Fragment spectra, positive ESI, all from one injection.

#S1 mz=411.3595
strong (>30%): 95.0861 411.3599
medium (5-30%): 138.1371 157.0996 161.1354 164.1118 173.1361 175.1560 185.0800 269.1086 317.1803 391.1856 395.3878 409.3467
Tentative composition C29H47O+. A better scan would help confirm this. Much of the strong signal is not assigned to this ion. tR 534 s.

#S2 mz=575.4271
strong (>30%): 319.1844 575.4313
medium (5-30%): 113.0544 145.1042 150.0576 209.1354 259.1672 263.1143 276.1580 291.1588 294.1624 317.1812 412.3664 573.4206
Tentative composition C35H59O6+. A better scan would help confirm this. tR 534 s.

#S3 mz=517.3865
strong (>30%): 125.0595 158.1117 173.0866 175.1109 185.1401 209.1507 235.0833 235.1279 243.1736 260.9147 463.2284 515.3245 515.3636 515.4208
Tentative composition C30H54NaO5+. A better scan would help confirm this. Much of the strong signal is not assigned to this ion. tR 535 s.

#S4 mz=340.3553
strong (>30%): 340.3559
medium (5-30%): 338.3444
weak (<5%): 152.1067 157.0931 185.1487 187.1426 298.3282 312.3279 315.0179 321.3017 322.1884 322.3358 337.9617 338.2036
Tentative composition C22H46NO+. A better scan would help confirm this. tR 536 s.

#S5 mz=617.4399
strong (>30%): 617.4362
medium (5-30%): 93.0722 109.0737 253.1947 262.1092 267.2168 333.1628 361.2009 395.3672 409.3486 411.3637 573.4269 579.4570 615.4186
Tentative composition C37H61O7+. tR 536 s.

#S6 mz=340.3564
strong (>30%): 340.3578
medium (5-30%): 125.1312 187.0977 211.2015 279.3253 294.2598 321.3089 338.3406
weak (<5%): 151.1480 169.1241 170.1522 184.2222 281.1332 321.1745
Tentative composition C22H46NO+. A better scan would help confirm this. tR 537 s.

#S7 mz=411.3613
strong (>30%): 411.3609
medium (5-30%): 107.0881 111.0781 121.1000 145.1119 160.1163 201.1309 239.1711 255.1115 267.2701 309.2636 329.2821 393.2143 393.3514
Likely formula C29H46O ([M+H]+, ion C29H47O+). tR 540 s.

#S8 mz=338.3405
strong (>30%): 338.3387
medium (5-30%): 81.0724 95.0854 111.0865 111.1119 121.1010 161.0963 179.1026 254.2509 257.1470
Tentative composition C22H44NO+. tR 540 s.

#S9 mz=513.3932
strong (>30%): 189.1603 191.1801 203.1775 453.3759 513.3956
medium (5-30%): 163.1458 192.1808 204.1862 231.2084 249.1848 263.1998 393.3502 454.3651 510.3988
Ion formula C33H53O4+; adduct and structure open. A better scan would help confirm this. tR 542 s.

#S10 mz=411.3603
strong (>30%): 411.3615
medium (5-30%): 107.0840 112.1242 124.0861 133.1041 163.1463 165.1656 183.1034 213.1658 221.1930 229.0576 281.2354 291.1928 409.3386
Tentative composition C29H47O+. A better scan would help confirm this. tR 542 s.

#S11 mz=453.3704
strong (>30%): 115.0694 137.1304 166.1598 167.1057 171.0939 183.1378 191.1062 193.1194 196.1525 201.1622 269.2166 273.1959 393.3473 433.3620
Losses from the precursor: HF to 433.3620, C2H4O2 to 393.3473. Small ions: 166.1598 C11H20N+. tR 543 s.

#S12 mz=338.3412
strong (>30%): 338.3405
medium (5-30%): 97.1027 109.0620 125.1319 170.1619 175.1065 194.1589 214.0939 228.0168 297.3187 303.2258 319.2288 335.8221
Tentative composition C22H44NO+. A better scan would help confirm this. tR 544 s.

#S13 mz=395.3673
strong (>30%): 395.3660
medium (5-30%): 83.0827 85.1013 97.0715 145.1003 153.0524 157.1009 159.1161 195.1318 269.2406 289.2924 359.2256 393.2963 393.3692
Tentative composition C29H47+. A better scan would help confirm this. tR 544 s.

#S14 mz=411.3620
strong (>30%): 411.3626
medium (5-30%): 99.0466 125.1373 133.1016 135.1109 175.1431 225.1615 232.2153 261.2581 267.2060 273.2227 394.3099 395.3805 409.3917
Tentative composition C29H47O+. tR 545 s.

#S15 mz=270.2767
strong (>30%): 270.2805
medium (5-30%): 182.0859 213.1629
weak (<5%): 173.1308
Tentative composition C17H36NO+. A better scan would help confirm this. tR 545 s.

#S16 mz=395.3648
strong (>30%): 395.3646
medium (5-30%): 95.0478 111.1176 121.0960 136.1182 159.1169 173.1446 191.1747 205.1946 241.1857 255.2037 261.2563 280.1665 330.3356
Tentative composition C29H47+. A better scan would help confirm this. tR 546 s.

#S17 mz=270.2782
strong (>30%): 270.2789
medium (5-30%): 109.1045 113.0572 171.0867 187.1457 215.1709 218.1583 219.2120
Tentative composition C17H36NO+. A better scan would help confirm this. tR 550 s.

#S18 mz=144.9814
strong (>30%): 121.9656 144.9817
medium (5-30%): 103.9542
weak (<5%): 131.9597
Reads as inorganic or metal-containing ion. tR 552 s.

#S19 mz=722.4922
strong (>30%): 327.0807 439.2027 [C26H32O4P+] 495.2615 [C30H40O4P+] 551.3264 [C34H48O4P+] 607.3886 [C38H56O4P+] 663.4549 [C42H64O4P+] 664.4540
medium (5-30%): 251.0478 383.1393 440.2107 496.2648 552.3476 608.3882 [C37H55NO4P+] 665.4603
Tentative composition C44H69NO5P+. tR 553 s.

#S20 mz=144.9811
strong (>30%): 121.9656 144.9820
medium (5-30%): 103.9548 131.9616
Reads as inorganic or metal-containing ion. tR 554 s.

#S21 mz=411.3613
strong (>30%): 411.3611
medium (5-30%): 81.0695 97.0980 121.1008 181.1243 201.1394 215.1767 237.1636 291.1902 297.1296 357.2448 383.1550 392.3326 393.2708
Tentative composition C29H47O+. tR 555 s.

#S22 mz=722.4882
strong (>30%): 495.2607 551.3301 [C34H48O4P+] 663.4525 [C42H64O4P+] 664.4600
medium (5-30%): 99.0816 [C6H11O+] 327.0745 383.1378 [C22H24O4P+] 439.2021 [C26H32O4P+] 440.2107 496.2708 552.3332 607.3928 608.3965 665.4573
Tentative composition C44H69NO5P+. tR 555 s.

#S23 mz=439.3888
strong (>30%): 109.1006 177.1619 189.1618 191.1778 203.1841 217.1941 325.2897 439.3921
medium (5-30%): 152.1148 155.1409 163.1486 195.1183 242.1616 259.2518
Tentative composition C31H51O+. A better scan would help confirm this. Much of the strong signal is not assigned to this ion. tR 561 s.

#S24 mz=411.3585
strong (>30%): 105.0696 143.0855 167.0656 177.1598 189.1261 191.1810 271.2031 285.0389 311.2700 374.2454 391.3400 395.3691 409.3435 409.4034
Tentative composition C29H47O+. A better scan would help confirm this. tR 562 s.

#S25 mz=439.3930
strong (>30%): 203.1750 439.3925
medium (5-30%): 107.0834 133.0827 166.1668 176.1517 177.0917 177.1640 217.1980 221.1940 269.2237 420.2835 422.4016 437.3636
Tentative composition C31H51O+. Much of the strong signal is not assigned to this ion. tR 563 s.

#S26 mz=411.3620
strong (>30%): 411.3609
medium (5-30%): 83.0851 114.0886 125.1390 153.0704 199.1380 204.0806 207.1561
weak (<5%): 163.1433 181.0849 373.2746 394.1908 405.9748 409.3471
Tentative composition C29H47O+. A better scan would help confirm this. tR 565 s.

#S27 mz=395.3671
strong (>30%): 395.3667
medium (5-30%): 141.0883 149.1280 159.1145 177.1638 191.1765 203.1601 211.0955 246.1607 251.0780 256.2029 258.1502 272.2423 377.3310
Tentative composition C29H47+. A better scan would help confirm this. tR 576 s.

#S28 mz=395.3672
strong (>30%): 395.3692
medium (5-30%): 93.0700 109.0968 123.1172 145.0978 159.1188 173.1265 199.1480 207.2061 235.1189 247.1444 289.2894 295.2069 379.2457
Tentative composition C29H47+. tR 577 s.

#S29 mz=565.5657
strong (>30%): 282.2783 [C18H36NO+] 310.3081 [C20H40NO+] 311.3089 565.5632 [precursor]
medium (5-30%): 85.0660 [C5H9O+] 214.1868 281.2923 [C18H37N2+] 283.2755 [C17H35N2O+] 299.3094 307.2613 [C20H35O2+] 309.3224 327.3398 545.4557 563.4149
[M+H]+ of C36H72N2O2; a weak lead is N-[2-(hexadecanoylamino)ethyl]octadecanamide, CCCCCCCCCCCCCCCCCC(=O)NCCNC(=O)CCCCCCCCCCCCCCC or something close to it. A better scan would help confirm this. tR 582 s.
Structure candidates for C36H72N2O2 [M+H]+, most likely first: N-[2-(hexadecanoylamino)ethyl]octadecanamide, CCCCCCCCCCCCCCCCCC(=O)NCCNC(=O)CCCCCCCCCCCCCCC: 0.69 | none of these: 0.31

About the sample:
Mass spectrometer: maXis
Run type: blank
Project: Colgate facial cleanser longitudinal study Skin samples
Tags: Facial cleanser, skin, temporal
Accession: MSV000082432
